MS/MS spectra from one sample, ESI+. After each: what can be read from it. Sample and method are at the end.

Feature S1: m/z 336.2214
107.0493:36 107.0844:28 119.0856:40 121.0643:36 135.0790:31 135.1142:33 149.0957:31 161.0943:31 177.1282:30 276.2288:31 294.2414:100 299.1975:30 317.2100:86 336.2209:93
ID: Formula: undetermined. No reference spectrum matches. It comes off at 354 s.

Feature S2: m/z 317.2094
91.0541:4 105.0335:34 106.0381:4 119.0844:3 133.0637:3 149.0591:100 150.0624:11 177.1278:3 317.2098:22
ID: Tentative formulas, best first: C18H30NaO3+, score 0.21. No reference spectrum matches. It comes off at 357 s.

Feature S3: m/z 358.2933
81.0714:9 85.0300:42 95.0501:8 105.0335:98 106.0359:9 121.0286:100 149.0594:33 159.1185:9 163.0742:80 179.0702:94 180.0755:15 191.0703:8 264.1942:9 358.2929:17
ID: Ion formula C20H40NO4+; adduct and structure open. Likely class: Fatty Acyls. A better scan would help confirm this. It comes off at 358 s.
Assigned peaks: 358.2929 C20H40NO4+ (precursor); 163.0742 C10H11O2+; 159.1185 C12H15+; 149.0594 C9H9O2+; 121.0286 C7H5O2+; 105.0335 C7H5O+; 95.0501 C6H7O+; 85.0300 C4H5O2+; 81.0714 C6H9+

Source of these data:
Organism: Homo sapiens
MS platform: maXis
Preparation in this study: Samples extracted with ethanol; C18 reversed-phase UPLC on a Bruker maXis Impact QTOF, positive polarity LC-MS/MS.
Method: C18 RP-UPLC maXis Impact positive mode
Clinical group: healthy late preterm infant
Material: feces
Tags: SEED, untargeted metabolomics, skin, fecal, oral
